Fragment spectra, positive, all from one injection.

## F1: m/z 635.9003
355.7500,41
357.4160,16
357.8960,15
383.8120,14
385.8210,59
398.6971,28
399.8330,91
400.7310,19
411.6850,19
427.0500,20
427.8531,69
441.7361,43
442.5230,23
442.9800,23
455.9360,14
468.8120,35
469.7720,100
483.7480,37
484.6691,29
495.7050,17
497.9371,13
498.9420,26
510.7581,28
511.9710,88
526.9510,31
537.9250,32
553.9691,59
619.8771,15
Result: Likely inorganic or metal-containing ion. Retention 49.8 min.

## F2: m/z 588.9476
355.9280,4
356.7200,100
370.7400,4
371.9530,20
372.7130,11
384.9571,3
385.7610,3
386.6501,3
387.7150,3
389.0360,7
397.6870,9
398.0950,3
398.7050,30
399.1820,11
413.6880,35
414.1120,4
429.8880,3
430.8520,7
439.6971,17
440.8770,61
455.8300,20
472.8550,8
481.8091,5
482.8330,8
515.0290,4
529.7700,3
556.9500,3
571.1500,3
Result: Likely inorganic or metal-containing ion. Retention 49.8 min.

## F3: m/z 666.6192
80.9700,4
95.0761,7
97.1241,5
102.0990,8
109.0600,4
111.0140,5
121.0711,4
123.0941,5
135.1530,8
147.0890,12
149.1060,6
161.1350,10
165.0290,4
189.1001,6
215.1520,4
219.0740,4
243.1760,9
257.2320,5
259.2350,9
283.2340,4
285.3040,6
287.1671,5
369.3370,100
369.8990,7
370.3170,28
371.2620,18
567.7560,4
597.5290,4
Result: Ion formula probably C45H80NO2+. Retention 49.8 min.
Peak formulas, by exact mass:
369.3370 = C26H43N+•

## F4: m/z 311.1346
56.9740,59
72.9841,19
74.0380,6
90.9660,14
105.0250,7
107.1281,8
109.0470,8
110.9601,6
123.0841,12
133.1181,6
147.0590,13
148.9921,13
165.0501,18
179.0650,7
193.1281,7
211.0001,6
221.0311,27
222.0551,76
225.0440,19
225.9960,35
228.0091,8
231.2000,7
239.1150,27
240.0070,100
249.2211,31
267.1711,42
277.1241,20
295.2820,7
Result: Likely siloxane background ion. This scan alone may not settle the call. Retention 49.8 min.

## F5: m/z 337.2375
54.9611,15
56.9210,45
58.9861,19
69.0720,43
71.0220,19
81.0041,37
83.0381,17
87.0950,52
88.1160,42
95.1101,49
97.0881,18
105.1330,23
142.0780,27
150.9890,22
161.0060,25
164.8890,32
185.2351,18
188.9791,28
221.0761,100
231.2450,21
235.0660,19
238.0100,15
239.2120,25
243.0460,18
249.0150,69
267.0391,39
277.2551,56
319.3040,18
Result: Ion formula probably C20H33O4+. Some main peaks are unassigned, so the spectrum may be mixed. Retention 49.8 min.

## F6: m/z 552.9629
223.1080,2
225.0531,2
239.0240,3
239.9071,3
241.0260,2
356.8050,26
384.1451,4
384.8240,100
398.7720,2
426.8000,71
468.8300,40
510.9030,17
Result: Likely inorganic or metal-containing ion. Retention 49.8 min.

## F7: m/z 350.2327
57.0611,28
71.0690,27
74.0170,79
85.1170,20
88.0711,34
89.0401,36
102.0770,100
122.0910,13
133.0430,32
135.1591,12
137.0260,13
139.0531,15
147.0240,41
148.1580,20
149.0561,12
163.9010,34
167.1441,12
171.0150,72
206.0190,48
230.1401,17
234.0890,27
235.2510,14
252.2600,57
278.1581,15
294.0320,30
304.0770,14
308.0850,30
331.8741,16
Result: Ion formula probably C20H32NO4+. This scan alone may not settle the call. Some main peaks are unassigned, so the spectrum may be mixed. Retention 49.8 min.

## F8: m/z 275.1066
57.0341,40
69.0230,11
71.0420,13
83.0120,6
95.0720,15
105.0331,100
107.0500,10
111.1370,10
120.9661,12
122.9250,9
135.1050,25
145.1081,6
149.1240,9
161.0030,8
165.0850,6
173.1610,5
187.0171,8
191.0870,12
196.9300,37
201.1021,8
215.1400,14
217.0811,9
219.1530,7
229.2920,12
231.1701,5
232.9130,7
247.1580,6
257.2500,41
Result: Ion formula probably C19H15O2+. Retention 49.8 min.

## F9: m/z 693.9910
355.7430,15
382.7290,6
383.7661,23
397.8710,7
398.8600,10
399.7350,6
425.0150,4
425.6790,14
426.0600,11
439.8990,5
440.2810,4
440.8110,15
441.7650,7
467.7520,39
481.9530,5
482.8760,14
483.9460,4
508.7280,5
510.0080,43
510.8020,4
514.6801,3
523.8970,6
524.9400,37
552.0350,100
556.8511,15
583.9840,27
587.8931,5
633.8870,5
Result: Likely inorganic or metal-containing ion. Retention 49.8 min.

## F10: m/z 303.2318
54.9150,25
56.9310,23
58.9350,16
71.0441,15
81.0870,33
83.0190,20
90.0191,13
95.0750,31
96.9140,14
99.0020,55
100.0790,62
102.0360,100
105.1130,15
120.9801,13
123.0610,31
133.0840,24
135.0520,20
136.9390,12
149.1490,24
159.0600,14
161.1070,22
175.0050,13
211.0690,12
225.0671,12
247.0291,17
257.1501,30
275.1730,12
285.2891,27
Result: Ion formula probably C20H31O2+. Some main peaks are unassigned, so the spectrum may be mixed. Retention 49.8 min.

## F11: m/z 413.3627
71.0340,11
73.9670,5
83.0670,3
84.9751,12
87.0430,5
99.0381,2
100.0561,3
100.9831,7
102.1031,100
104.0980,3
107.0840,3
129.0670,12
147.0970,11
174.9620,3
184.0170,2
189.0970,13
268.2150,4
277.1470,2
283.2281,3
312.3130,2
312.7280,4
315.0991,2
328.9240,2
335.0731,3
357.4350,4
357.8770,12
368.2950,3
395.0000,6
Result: Ion formula probably C25H49O4+. Retention 49.8 min.
Peak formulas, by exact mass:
87.0430 = C4H7O2+

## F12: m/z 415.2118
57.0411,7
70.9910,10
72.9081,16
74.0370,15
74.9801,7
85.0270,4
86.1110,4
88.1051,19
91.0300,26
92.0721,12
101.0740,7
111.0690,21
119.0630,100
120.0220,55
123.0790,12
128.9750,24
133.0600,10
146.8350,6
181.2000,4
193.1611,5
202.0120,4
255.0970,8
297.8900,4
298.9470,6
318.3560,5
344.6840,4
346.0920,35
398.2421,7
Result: Ion formula probably C24H31O6+. This scan alone may not settle the call. Some main peaks are unassigned, so the spectrum may be mixed. Retention 49.8 min.

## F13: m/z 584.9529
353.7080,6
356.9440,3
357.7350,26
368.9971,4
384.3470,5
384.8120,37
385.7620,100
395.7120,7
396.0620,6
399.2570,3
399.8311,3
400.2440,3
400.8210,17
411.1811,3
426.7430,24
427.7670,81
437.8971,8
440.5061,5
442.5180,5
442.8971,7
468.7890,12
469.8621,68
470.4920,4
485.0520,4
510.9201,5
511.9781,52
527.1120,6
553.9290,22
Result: Likely inorganic or metal-containing ion. Retention 49.8 min.

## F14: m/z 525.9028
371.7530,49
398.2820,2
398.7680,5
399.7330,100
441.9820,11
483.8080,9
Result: Likely inorganic or metal-containing ion. Retention 49.8 min.

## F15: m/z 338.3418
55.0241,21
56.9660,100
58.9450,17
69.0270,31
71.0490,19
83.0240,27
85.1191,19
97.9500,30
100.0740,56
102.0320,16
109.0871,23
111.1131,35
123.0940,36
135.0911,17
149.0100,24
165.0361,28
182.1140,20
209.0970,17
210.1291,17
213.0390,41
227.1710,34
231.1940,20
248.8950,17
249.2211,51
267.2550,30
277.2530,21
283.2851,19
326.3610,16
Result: No confident match or formula. Retention 49.8 min.

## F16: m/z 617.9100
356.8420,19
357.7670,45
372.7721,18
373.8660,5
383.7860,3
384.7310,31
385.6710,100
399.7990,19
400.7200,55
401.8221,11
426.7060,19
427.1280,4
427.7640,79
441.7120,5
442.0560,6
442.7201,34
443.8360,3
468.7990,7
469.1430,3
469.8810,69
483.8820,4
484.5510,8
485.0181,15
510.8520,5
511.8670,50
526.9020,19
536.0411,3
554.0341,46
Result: Likely inorganic or metal-containing ion. Retention 49.8 min.

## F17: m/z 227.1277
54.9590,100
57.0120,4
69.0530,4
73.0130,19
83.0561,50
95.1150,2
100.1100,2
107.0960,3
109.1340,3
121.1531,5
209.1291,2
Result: The ion is C12H19O4+. This scan alone may not settle the call. Some main peaks are unassigned, so the spectrum may be mixed. Retention 49.8 min.

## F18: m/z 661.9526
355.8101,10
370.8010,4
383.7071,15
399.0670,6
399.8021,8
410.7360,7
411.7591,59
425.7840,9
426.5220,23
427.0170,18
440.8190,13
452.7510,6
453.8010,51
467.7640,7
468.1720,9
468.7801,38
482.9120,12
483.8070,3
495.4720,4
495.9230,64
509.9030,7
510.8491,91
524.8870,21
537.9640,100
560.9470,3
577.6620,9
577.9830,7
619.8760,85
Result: Likely inorganic or metal-containing ion. Retention 49.8 min.

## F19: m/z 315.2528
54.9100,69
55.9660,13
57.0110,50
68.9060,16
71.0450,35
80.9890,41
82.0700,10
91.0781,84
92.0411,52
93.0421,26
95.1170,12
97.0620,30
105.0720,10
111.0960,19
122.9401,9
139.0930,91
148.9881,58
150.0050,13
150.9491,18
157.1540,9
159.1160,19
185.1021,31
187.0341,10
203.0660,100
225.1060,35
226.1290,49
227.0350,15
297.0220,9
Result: Unknown. Retention 49.9 min.

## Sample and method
Organism: Homo sapiens
Acquired on: Orbitrap Eclipse
Method: MS/MS in quadrupole linear ion trap
Material: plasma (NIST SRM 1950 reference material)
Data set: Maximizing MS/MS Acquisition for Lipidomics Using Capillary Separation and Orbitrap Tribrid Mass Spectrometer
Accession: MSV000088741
